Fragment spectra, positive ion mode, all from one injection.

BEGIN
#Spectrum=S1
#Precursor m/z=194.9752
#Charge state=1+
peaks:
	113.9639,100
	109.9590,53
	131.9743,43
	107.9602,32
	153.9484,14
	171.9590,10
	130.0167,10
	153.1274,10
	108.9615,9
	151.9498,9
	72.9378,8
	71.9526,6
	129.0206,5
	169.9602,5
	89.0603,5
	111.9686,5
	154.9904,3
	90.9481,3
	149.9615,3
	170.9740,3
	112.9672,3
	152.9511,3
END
Likely inorganic or metal-containing ion. tR 6.7 min.

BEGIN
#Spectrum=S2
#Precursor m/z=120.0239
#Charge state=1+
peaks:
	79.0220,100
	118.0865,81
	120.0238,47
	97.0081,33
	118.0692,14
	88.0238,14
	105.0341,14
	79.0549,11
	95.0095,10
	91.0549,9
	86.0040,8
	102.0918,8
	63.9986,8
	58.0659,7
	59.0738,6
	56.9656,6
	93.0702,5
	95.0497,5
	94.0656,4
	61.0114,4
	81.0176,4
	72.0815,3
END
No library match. No confident formula. tR 6.5 min.

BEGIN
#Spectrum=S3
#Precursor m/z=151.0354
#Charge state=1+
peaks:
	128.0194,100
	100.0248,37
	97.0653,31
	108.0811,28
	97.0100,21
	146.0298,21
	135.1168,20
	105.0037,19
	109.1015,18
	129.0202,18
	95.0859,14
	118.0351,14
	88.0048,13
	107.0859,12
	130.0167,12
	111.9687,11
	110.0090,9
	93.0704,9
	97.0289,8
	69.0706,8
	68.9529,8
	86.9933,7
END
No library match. No confident formula. Small ions: 97.0289 C5H5O2+. tR 6.5 min.

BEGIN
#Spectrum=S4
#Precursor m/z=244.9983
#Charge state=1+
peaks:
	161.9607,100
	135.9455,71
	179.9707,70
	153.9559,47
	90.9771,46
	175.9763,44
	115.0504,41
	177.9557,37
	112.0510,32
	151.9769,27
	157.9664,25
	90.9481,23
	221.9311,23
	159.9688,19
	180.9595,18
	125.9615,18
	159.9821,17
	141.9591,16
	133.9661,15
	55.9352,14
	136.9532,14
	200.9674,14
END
Likely inorganic or metal-containing ion. tR 6.6 min.

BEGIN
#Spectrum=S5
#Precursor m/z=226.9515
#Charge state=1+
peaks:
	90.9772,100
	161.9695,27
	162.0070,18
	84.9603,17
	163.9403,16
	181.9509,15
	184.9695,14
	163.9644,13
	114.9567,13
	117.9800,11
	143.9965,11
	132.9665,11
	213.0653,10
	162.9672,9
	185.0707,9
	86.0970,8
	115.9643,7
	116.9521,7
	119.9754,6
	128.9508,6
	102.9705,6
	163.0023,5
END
Likely inorganic or metal-containing ion. tR 6.5 min.

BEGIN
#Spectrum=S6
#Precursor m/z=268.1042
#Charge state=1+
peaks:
	136.0618,100 = C5H6N5+ (C5H8O4 lost)
	152.0568,39 = C5H6N5O+ (C5H8O3 lost)
	90.9770,32
	149.0187,22
	95.0860,16 = C7H11+ (C3H3N5O4 lost)
	81.0704,14 = C6H9+ (C4H5N5O4 lost)
	109.1013,12
	220.9066,10
	196.0761,10
	86.0970,9
	57.0708,8 = C4H9+
	140.9243,8
	121.1012,8
	107.0856,7
	135.1168,7
	123.1170,7
	227.9254,7
	83.0862,7 = C6H11+ (C4H3N5O4 lost)
	228.2329,6
	69.0707,6 = C5H9+ (C5H5N5O4 lost)
	233.1896,6
	132.9869,6
END
Ion C10H14N5O4+, likely [M+H]+ of C10H13N5O4; structure open. tR 6.4 min.

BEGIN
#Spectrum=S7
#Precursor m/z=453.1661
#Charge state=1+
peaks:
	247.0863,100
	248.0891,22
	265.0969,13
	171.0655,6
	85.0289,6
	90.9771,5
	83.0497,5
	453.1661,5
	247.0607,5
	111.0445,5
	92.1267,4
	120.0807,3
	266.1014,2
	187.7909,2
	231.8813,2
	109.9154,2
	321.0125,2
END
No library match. No confident formula. Small ions: 171.0655 C8H11O4+, 85.0289 C4H5O2+, 83.0497 C5H7O+. tR 6.4 min.

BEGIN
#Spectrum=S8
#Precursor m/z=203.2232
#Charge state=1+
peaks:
	129.1387,100 = C7H17N2+ (C3H10N2 lost)
	112.1124,65
	203.2230,11 = C10H27N4+ (precursor)
	130.1423,8
	84.0814,5 = C5H10N+ (C5H17N3 lost)
	113.1156,5
	72.0814,4
	58.0660,3
	121.9581,2
END
Ion C10H27N4+, likely [M+H]+ of C10H26N4; structure open. Likely class: Organonitrogen compounds. tR 6.7 min.
Ranked candidates for C10H26N4 [M+H]+: Spermine, NCCCNCCCCNCCCN (0.30); something else (0.70)

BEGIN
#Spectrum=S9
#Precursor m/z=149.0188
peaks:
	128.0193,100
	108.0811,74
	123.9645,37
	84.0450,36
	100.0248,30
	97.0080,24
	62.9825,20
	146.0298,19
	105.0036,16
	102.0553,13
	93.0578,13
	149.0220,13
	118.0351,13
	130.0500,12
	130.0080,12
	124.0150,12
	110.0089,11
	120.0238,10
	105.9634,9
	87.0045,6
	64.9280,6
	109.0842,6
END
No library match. No confident formula. tR 6.5 min.

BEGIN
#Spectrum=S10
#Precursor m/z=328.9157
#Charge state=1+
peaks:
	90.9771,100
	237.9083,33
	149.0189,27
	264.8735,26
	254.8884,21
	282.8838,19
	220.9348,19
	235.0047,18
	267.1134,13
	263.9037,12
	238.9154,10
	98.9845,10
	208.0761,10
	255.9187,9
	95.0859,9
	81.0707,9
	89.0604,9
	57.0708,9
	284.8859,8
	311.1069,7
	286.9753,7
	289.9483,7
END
Likely inorganic or metal-containing ion. tR 6.4 min.

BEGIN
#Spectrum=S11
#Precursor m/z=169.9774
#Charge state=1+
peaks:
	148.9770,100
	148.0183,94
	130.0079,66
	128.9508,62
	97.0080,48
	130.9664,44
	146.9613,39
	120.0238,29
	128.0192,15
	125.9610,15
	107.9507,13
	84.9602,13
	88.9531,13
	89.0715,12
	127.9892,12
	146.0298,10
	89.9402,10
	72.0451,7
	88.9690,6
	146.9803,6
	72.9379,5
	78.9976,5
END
Likely iron adduct ion: FeC4H6N2O2+. tR 6.4 min.

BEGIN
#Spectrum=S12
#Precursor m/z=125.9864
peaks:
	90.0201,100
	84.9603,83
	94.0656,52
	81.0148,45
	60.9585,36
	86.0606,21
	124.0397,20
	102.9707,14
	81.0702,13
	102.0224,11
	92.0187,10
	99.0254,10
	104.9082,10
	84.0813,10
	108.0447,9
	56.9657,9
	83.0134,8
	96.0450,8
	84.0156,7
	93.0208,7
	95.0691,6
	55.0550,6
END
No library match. No confident formula. tR 6.4 min.

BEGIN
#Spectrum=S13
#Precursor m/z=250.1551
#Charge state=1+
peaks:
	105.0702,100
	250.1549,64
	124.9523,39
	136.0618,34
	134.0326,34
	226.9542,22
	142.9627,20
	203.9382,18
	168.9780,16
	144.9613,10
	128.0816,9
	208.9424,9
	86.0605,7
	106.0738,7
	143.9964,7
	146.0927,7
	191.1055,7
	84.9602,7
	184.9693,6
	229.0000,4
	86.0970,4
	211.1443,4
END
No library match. No confident formula. Small ions: 146.0927 C5H12N3O2+, 128.0816 C5H10N3O+, 105.0702 C8H9+, 86.0605 C4H8NO+. tR 6.3 min.

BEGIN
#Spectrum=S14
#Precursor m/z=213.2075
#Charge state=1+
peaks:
	129.1387,100 = C7H17N2+ (C4H8N2 lost)
	112.1124,56 = C7H14N+ (C4H11N3 lost)
	85.0766,48 = C4H9N2+ (C7H16N2 lost)
	88.9532,33
	213.2073,30 = C11H25N4+ (precursor)
	132.9028,29
	149.9608,16
	148.9684,12
	84.9603,12
	149.9409,12
	105.0035,12
	128.9507,11
	191.0394,11
	173.0299,9
	172.9777,9
	106.9635,9
	147.9898,9
	131.9298,8
	95.0861,8 = C7H11+ (C4H14N4 lost)
	155.0454,8
	88.0764,8
	146.9616,8
END
Ion formula probably C11H25N4+. This spectrum alone may not be enough to confirm it. tR 6.4 min.

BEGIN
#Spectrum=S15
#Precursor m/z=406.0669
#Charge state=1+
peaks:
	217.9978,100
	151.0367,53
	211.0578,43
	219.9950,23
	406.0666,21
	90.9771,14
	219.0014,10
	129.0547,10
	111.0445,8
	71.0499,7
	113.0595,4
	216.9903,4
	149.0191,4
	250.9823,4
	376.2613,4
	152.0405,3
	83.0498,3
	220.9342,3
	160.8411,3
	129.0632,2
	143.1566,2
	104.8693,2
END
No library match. No confident formula. Small ions: 129.0547 C6H9O3+, 111.0445 C6H7O2+. tR 6.7 min.

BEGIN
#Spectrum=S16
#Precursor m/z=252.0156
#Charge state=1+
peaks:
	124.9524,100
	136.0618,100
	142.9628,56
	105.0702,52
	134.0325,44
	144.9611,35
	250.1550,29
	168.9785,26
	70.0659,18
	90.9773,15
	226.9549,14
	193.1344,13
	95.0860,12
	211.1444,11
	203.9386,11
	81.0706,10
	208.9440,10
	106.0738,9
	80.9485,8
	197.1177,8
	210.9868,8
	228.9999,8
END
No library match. No confident formula. tR 6.5 min.

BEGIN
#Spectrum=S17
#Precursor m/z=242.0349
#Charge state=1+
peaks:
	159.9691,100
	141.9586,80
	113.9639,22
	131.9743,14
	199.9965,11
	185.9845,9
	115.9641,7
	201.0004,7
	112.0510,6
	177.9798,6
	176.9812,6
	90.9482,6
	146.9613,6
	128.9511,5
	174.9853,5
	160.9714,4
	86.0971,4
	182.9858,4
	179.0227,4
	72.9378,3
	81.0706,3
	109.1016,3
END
Likely inorganic or metal-containing ion. tR 6.4 min.

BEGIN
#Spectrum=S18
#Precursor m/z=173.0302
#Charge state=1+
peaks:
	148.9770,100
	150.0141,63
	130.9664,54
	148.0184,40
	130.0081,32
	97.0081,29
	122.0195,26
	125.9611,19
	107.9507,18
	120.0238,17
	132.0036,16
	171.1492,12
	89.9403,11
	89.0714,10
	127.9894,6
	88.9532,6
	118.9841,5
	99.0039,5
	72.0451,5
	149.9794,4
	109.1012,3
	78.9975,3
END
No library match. No confident formula. tR 6.4 min.

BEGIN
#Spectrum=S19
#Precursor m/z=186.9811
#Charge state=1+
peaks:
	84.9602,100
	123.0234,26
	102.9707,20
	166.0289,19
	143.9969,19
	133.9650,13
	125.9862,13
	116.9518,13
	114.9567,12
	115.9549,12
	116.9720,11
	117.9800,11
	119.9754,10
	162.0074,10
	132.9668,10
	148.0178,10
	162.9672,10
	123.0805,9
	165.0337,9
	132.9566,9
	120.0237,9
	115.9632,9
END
Likely inorganic or metal-containing ion. tR 6.7 min.

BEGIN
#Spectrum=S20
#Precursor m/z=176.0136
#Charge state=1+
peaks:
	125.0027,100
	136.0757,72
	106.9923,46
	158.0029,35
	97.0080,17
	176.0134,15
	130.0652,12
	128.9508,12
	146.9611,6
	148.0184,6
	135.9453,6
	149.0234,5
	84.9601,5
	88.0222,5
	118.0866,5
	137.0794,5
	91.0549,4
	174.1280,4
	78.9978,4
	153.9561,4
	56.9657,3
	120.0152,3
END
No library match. No confident formula. Losses from the precursor: H2O to 158.0029. tR 6.3 min.

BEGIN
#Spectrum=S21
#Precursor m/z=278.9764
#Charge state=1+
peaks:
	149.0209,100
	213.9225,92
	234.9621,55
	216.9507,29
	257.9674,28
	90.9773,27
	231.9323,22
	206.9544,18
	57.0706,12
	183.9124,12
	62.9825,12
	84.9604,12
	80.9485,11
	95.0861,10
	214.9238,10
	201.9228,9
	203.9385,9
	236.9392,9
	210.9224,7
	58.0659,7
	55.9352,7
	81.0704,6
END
Likely inorganic or metal-containing ion. tR 6.6 min.

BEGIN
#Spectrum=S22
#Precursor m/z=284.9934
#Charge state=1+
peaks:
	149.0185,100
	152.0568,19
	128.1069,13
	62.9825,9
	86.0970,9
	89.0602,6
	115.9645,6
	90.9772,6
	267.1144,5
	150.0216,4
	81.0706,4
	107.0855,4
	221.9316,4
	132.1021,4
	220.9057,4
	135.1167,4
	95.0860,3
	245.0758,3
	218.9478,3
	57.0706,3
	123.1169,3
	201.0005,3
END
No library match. No confident formula. tR 6.4 min.

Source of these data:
Source: Streptomyces nojiriensis
Instrument: Q Exactive HF
Study design: Test upload of LC-MS data from Streptomyces nojiriensis, strain JCM3382, with three runs that appear to be replicates.
Strain: JCM3382
Study: Test upload 20210730 test Data set
Repository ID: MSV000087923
